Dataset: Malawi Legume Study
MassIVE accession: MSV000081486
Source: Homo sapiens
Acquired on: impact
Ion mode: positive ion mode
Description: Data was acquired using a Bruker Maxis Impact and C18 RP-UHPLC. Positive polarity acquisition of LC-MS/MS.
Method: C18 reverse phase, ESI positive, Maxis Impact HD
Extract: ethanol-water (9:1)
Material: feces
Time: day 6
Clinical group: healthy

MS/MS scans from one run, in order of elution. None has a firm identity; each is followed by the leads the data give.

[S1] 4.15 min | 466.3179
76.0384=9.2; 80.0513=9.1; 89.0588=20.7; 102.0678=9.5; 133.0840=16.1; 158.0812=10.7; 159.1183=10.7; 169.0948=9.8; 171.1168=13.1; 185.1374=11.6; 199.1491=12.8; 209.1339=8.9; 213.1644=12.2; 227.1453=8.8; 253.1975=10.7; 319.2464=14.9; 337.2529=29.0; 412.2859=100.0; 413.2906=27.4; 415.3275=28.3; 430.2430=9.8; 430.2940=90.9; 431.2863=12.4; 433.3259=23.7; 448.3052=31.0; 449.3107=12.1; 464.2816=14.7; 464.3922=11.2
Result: Tentatively glycocholic acid, CC(CCC(=O)NCC(=O)O)C1CCC2C3C(O)CC4CC(O)CCC4(C)C3CC(O)C12C or a related isomer (C26H43NO6, [M+H]+).
Ranked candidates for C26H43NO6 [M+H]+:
- glycocholic acid, CC(CCC(=O)NCC(=O)O)C1CCC2C3C(O)CC4CC(O)CCC4(C)C3CC(O)C12C (0.09)
- CC(CCC(=O)NCC(=O)O)C1CCC2C3(O)CCC4CC(O)CCC4(C)C3CC(O)C12C (0.08)
- CC(CCC(=O)NCC(=O)O)C1CCC2C3CC(O)C4C(O)CCCC4(C)C3CC(O)C12C (0.07)
- glycohyocholic acid, CC(CCC(=O)NCC(=O)O)C1CCC2C3C(O)C(O)C4CC(O)CCC4(C)C3CCC12C (0.05)
- CC(CCC(=O)NCC(=O)O)C1CCC2C3CC(O)C4(O)CC(O)CCC4(C)C3CCC12C (0.03)
- other (0.68)
Peak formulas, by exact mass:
- 448.3052 C26H42NO5+ loss of H2O
- 430.2940 C26H40NO4+ loss of 2 H2O
- 412.2859 C26H38NO3+ loss of 3 H2O
- 337.2529 C24H33O+
- 213.1644 C16H21+
- 199.1491 C15H19+
- 171.1168 C13H15+
- 158.0812 C7H12NO3+
- 76.0384 C2H6NO2+

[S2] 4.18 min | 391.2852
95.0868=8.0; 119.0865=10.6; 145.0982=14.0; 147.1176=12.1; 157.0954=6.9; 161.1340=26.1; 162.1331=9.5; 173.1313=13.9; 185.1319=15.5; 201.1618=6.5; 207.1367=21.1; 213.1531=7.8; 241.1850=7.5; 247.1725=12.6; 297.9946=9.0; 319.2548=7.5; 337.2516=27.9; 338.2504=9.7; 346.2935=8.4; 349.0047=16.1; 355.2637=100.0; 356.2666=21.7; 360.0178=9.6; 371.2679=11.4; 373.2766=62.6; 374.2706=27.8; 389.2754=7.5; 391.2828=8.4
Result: Composition C24H39O4+; not identified further.

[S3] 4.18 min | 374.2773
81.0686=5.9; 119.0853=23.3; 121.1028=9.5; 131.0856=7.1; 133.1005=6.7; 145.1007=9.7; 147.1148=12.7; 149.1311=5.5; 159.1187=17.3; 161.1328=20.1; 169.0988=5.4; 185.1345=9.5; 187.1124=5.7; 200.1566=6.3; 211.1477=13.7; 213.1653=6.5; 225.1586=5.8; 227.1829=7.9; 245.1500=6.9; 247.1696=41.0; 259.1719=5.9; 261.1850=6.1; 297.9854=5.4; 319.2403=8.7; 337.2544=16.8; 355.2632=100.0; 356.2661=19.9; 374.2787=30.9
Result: Small ions: 161.1328 C12H17+, 145.1007 C11H13+, 131.0856 C10H11+, 119.0853 C9H11+. No formula scored well. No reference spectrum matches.

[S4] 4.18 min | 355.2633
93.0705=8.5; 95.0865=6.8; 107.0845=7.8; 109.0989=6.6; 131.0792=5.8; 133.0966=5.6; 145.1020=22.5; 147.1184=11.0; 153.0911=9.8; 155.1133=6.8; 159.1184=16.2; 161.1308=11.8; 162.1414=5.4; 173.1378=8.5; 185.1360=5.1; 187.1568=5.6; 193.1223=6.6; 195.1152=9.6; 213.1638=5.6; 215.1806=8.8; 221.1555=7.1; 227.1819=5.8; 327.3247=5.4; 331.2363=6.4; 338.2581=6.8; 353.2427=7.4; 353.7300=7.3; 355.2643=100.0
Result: Tentative composition C24H35O2+.

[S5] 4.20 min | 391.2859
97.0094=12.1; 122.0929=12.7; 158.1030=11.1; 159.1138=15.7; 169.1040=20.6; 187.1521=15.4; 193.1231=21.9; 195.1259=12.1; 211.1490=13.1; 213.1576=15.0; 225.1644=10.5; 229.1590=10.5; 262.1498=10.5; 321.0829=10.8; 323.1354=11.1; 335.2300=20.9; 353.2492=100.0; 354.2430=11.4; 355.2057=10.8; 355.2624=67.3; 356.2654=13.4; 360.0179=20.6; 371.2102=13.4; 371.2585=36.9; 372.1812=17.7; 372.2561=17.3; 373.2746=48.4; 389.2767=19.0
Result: Tentative composition C24H39O4+. Much of the strong signal is not assigned to this ion.

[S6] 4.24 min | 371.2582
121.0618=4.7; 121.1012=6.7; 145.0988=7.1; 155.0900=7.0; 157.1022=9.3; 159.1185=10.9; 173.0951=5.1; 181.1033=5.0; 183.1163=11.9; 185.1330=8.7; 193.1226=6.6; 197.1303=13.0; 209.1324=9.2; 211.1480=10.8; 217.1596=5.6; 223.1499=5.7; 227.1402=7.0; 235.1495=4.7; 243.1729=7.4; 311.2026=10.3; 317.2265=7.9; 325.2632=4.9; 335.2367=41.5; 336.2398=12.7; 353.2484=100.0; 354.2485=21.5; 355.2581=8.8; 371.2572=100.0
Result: Ion C24H35O3+, likely [M+H-2H2O]+ of C24H38O5; structure open.
Ranked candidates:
- 7-Ketodeoxycholic acid, CC(CCC(=O)O)C1CCC2C3C(=O)CC4CC(O)CCC4(C)C3CC(O)C12C as [M+H-2H2O]+ (0.16)
- 3-Oxo-5beta-chola-7,9(11)-dien-24-oic Acid, CC(CCC(=O)O)C1CCC2C3=CCC4CC(=O)CCC4(C)C3=CCC21C as [M+H]+ (0.03)
- other (0.81)
Peak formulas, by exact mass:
- 371.2572 precursor
- 353.2484 C24H33O2+ loss of H2O
- 335.2367 C24H31O+ loss of 2 H2O
- 317.2265 C24H29+ loss of 3 H2O
- 217.1596 C15H21O+
- 211.1480 C16H19+
- 209.1324 C16H17+
- 193.1226 C12H17O2+
- 185.1330 C14H17+
- 183.1163 C14H15+
- 157.1022 C12H13+
- 121.1012 C9H13+

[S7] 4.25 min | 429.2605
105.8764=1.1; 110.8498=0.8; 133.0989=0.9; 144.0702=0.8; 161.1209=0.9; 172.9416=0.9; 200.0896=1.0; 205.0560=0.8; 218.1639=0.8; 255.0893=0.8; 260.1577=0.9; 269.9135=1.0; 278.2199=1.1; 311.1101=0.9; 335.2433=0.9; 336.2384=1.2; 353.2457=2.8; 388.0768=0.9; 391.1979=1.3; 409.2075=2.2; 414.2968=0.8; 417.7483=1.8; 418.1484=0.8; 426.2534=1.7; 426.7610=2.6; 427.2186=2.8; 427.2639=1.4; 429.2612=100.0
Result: Tentative composition C24H38NaO5+. A better scan would help confirm this.

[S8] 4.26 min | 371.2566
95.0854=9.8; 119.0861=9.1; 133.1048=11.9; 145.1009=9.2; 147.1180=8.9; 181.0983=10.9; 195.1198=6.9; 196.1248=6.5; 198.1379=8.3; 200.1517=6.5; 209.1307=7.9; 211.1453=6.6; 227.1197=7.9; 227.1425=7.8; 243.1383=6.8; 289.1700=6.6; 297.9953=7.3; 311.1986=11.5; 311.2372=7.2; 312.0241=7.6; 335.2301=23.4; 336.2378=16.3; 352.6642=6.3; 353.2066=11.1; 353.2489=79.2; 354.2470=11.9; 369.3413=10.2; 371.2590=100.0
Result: Composition C24H35O3+; not identified further. A better scan would help confirm this.

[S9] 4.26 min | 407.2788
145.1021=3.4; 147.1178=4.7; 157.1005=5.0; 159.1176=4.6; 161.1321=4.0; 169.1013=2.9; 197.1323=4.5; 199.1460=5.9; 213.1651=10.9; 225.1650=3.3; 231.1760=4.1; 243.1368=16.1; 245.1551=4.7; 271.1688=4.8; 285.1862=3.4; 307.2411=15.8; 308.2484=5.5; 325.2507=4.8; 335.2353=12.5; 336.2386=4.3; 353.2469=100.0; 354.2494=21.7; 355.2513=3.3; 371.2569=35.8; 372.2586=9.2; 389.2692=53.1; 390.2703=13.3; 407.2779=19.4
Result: Composition C24H39O5+; not identified further. A better scan would help confirm this.
Peak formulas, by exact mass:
- 407.2779 precursor
- 389.2692 C24H37O4+ loss of H2O
- 371.2569 C24H35O3+ loss of 2 H2O
- 353.2469 C24H33O2+ loss of 3 H2O
- 307.2411 C23H31+
- 197.1323 C15H17+
- 159.1176 C12H15+
- 157.1005 C12H13+
- 147.1178 C11H15+

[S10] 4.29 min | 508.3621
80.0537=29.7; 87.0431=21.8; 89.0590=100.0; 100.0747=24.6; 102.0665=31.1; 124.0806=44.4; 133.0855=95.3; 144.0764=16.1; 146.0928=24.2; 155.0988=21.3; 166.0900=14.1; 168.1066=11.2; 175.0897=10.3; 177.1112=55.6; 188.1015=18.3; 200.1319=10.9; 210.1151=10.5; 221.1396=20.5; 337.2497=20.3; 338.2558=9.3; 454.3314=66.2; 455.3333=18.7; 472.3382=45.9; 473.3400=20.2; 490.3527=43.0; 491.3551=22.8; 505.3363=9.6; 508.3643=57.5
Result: Composition C29H50NO6+; not identified further. A better scan would help confirm this.

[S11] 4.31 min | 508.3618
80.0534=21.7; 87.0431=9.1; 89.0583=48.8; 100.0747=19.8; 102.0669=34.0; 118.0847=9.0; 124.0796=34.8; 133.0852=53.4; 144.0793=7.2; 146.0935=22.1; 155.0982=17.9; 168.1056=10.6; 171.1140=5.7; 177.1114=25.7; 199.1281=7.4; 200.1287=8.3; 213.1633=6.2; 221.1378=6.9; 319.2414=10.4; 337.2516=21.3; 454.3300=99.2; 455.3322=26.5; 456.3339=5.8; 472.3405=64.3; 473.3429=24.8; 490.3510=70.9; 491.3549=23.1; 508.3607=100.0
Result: Composition C29H50NO6+; not identified further. A better scan would help confirm this.
Peak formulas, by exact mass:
- 508.3607 precursor
- 490.3510 C29H48NO5+ loss of H2O
- 472.3405 C29H46NO4+ loss of 2 H2O
- 213.1633 C16H21+
- 200.1287 C10H18NO3+

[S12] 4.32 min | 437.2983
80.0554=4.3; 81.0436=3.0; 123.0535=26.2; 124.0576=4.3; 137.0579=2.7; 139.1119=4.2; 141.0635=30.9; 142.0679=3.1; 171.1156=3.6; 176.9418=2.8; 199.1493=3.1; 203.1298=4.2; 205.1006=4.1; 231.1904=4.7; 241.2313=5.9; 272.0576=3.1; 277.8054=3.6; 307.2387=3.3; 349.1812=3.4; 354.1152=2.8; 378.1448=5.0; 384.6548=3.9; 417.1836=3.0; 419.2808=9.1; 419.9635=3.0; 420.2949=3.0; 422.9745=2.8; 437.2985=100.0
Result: Small ions: 139.1119 C9H15O+. No formula scored well. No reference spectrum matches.

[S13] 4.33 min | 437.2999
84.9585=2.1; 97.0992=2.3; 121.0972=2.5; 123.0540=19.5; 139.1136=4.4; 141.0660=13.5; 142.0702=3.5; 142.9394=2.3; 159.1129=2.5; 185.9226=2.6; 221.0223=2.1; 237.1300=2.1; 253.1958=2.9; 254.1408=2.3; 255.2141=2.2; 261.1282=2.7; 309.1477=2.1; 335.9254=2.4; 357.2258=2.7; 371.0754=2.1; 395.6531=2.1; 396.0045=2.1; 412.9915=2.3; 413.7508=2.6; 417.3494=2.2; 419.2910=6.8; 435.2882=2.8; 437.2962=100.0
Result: Small ions: 159.1129 C7H15N2O2+, 141.0660 C6H9N2O2+, 121.0972 C4H13N2O2+. No formula scored well. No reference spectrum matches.

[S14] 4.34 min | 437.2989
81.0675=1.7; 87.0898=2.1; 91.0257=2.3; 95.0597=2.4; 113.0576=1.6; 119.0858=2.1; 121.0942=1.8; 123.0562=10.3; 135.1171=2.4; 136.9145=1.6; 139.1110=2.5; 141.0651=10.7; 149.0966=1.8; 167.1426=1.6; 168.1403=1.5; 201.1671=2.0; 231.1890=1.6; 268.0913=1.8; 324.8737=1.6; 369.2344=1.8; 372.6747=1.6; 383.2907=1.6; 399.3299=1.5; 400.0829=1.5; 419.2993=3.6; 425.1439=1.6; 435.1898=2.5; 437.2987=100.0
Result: Small ions: 149.0966 C10H13O+, 135.1171 C10H15+, 119.0858 C9H11+. No formula scored well. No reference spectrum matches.

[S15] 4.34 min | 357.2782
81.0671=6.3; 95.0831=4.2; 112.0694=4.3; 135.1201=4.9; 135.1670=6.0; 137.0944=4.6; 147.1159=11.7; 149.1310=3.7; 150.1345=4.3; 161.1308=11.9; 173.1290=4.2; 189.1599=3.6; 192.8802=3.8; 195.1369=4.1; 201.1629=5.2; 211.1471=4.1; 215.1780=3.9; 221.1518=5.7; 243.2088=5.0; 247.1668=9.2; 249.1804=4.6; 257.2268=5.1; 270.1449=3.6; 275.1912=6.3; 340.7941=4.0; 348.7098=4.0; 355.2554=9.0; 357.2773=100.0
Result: Tentative composition C24H37O2+.

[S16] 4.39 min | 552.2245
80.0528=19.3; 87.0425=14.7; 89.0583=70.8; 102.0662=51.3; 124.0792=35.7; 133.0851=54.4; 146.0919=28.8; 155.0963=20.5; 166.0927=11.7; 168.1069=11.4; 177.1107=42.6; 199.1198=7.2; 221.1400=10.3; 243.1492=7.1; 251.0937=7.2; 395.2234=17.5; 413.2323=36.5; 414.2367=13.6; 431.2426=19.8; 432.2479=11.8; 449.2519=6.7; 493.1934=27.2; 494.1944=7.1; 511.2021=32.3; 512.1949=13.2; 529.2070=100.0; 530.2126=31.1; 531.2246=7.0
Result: Small ions: 146.0919 C5H12N3O2+, 102.0662 C3H8N3O+. No formula scored well. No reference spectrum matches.

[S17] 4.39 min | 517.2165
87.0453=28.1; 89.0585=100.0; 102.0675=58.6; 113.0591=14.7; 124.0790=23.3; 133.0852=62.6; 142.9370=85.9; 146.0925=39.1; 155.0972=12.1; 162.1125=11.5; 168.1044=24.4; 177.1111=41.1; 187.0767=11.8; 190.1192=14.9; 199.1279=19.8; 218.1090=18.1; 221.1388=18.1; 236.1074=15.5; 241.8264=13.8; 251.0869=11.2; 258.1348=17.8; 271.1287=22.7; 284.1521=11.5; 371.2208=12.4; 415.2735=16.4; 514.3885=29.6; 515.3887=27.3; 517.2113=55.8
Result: Small ions: 162.1125 C7H16NO3+, 146.0925 C5H12N3O2+. No formula scored well. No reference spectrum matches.

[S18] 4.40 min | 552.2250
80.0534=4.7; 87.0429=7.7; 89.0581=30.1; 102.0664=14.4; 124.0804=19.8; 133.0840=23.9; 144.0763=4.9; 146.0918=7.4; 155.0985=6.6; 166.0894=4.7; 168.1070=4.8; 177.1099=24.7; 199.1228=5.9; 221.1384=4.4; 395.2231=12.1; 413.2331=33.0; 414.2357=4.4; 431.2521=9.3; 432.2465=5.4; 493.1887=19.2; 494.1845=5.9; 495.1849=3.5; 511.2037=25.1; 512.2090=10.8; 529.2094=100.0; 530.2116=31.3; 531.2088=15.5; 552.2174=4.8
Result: Small ions: 146.0918 C5H12N3O2+, 102.0664 C3H8N3O+. No formula scored well. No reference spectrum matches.

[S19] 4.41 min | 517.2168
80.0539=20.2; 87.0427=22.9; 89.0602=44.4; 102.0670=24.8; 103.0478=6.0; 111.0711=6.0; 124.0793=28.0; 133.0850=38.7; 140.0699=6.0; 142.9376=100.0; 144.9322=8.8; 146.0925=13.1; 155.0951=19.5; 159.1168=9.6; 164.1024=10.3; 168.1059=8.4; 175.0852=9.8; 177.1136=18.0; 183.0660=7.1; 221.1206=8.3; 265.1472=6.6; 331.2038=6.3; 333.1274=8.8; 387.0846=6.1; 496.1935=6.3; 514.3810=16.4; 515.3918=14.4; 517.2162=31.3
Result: Small ions: 159.1168 C12H15+, 146.0925 C5H12N3O2+, 89.0602 C4H9O2+. Commonly read as 89.0602 (polyethylene glycol unit), though other structures fit. No formula scored well. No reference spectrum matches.
